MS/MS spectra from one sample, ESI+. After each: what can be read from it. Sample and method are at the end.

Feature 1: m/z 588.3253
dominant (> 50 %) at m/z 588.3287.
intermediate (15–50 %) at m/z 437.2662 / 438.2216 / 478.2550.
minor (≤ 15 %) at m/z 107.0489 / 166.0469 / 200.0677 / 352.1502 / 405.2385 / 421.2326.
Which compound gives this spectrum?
Fragments with one fitting formula: 107.0489 C7H7O+. Candidate ion formulas, none certain: C31H46N3O8+ (score 0.43, explains 96%). Elutes at 7.5 min.

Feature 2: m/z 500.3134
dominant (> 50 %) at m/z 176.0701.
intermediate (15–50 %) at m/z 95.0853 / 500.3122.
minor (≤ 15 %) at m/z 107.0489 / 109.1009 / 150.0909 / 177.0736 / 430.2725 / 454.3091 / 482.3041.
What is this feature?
Candidate ion formulas, none certain: C33H42NO3+ (score 0.64, explains 95%); C25H46N3O5S+ (score 0.36, explains 100%). Under C33H42NO3+: fragments: 482.3041 C33H40NO2+, 454.3091 C32H40NO+, 176.0701 C10H10NO2+, 109.1009 C8H13+, 107.0489 C7H7O+, 95.0853 C7H11+. Elutes at 7.6 min.

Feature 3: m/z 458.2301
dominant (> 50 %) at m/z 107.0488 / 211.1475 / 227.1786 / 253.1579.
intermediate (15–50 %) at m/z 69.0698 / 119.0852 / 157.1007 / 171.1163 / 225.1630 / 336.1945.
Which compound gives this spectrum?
Fragments with one fitting formula: 171.1163 C13H15+, 157.1007 C12H13+, 119.0852 C9H11+, 107.0488 C7H7O+, 69.0698 C5H9+. Candidate ion formulas, none certain: C21H36N3O6S+ (score 0.37, explains 100%); C29H32NO4+ (score 0.21, explains 100%). Elutes at 7.5 min.

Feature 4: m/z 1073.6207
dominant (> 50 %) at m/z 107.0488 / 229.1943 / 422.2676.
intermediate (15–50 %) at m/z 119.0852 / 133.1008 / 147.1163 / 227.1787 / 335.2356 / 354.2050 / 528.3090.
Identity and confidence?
Fragments with one fitting formula: 119.0852 C9H11+, 107.0488 C7H7O+. Elutes at 7.6 min.

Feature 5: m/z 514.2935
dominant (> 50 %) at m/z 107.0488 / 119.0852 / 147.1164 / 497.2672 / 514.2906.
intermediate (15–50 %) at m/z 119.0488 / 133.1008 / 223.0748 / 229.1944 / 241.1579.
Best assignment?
Neutral losses: NH3 to 497.2672. Candidate ion formulas, none certain: C33H40NO4+ (score 0.67, explains 92%); C25H44N3O6S+ (score 0.29, explains 96%). Under C33H40NO4+: main product ions: 497.2672 C33H37O4+, 241.1579 C17H21O+, 229.1944 C17H25+, 223.0748 C15H11O2+, 119.0852 C9H11+, 119.0488 C8H7O+, 107.0488 C7H7O+. Elutes at 7.6 min.

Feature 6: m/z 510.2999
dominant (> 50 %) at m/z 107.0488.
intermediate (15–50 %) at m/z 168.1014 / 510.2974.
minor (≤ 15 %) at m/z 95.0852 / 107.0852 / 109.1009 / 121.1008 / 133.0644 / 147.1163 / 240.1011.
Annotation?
Tentative composition C34H40NO3+. Another ion of the same compound would help confirm this. (p = 0.58). Elutes at 7.6 min.
Annotated peaks: 510.2974 C34H40NO3+ (precursor); 240.1011 C15H14NO2+; 168.1014 C9H14NO2+; 133.0644 C9H9O+; 109.1009 C8H13+; 107.0852 C8H11+; 107.0488 C7H7O+; 95.0852 C7H11+

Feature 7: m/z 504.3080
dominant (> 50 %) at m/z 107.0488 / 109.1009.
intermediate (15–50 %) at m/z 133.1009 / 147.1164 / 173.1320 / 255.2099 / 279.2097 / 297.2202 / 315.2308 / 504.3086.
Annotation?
C32H42NO4+; most likely C32H41NO4 as [M+H]+. No structure assigned. A better scan would help confirm this. (p = 0.78). Elutes at 7.6 min.
Chance of each structure for C32H41NO4 [M+H]+: 0.18 C=CC1(C)C=C(C)C2C3C(Oc4ccc(cc4)CC4(O)CC(C(=O)N4)C(=O)C31)C1C(C)CC(C)CC21C; 0.03 Phomopsichalasin, CC1=CC2(C)C3C(C)=CC4(C)CC(C)CCC4C3C(=O)C23C(O)=NC(O)(Cc2ccc(O)cc2)C3C1C; 0.79 not listed
Annotated peaks: 504.3086 C32H42NO4+ (precursor); 315.2308 C21H31O2+; 297.2202 C21H29O+; 279.2097 C21H27+; 255.2099 C19H27+; 173.1320 C13H17+; 109.1009 C8H13+; 107.0488 C7H7O+

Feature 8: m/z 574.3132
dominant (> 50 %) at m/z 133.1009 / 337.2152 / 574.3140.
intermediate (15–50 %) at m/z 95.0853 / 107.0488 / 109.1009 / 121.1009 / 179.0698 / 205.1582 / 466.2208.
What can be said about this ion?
Candidate ion formulas, none certain: C27H48N3O8S+ (score 0.59, explains 100%); C35H44NO6+ (score 0.37, explains 97%). The first would be C27H47N3O8S as [M+H]+. Under C27H48N3O8S+: peaks explained: 466.2208 C19H36N3O8S+, 337.2152 C15H33N2O4S+, 205.1582 C14H21O+, 179.0698 C10H11O3+, 109.1009 C8H13+, 107.0488 C7H7O+, 95.0853 C7H11+. Elutes at 7.4 min.

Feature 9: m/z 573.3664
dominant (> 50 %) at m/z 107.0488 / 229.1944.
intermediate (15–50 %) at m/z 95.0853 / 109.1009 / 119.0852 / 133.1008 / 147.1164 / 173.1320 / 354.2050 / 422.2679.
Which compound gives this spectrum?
Fragments with one fitting formula: 173.1320 C13H17+, 119.0852 C9H11+, 109.1009 C8H13+, 107.0488 C7H7O+, 95.0853 C7H11+. Candidate ion formulas, none certain: C36H49N2O4+ (score 0.48, explains 100%). Elutes at 7.6 min.

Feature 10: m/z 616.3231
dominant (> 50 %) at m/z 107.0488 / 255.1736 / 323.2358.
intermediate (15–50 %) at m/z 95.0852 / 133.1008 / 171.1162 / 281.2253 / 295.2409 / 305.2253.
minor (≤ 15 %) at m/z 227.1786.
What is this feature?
Fragments with one fitting formula: 171.1162 C13H15+, 107.0488 C7H7O+, 95.0852 C7H11+. Candidate ion formulas, none certain: C37H46NO7+ (score 0.25, explains 100%). Elutes at 7.5 min.

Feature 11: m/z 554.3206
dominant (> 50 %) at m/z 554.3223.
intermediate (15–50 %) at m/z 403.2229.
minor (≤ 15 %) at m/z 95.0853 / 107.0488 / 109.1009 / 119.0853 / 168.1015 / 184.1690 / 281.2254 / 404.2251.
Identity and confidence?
Candidate ion formulas, none certain: C31H44N3O6+ (score 0.62, explains 96%); C29H49NO7P+ (score 0.38, explains 93%). The first would be C31H43N3O6 as [M+H]+. Under C31H44N3O6+: fragments: 403.2229 C22H31N2O5+, 281.2254 C21H29+, 184.1690 C11H22NO+, 168.1015 C9H14NO2+, 119.0853 C9H11+, 109.1009 C8H13+, 107.0488 C7H7O+, 95.0853 C7H11+. Elutes at 7.5 min.

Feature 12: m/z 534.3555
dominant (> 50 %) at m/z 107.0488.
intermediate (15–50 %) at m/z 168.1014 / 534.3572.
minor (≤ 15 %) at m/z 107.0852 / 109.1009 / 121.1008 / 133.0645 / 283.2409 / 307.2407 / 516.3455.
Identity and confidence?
Neutral losses: H2O to 516.3455. Candidate ion formulas, none certain: C34H48NO4+ (score 0.90, explains 92%); C26H52N3O6S+ (score 0.08, explains 100%). Under C34H48NO4+: assigned ions: 516.3455 C34H46NO3+, 307.2407 C23H31+, 283.2409 C21H31+, 168.1014 C9H14NO2+, 133.0645 C9H9O+, 109.1009 C8H13+, 107.0852 C8H11+, 107.0488 C7H7O+. Elutes at 7.4 min.

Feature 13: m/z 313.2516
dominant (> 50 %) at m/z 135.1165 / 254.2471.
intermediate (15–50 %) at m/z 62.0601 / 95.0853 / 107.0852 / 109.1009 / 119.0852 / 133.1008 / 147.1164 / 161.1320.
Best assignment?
Ion formula C22H33O+; adduct and structure open. (p = 1.00). Elutes at 7.4 min.
Annotated peaks: 161.1320 C12H17+; 135.1165 C10H15+; 119.0852 C9H11+; 109.1009 C8H13+; 107.0852 C8H11+; 95.0853 C7H11+

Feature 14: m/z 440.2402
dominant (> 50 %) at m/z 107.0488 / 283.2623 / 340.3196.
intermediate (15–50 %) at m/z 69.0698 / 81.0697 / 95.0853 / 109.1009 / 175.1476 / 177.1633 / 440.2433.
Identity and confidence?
Fragments with one fitting formula: 109.1009 C8H13+, 107.0488 C7H7O+, 95.0853 C7H11+, 81.0697 C6H9+, 69.0698 C5H9+. Elutes at 7.6 min.

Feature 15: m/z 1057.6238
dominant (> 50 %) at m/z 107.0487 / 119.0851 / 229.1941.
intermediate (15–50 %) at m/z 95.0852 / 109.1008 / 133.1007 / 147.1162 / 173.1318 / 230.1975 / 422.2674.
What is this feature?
Fragments with one fitting formula: 173.1318 C13H17+, 119.0851 C9H11+, 109.1008 C8H13+, 107.0487 C7H7O+, 95.0852 C7H11+. Elutes at 7.5 min.

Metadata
Sample origin: Alternaria
Mass spectrometer: Q Exactive
Time: 3 weeks
Material: fungal culture extract
Method: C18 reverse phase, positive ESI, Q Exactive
Extract: ethyl acetate
Project: Chemical and Genetic Fungal Diversity
Tags: LCMS, ALTERNARIA
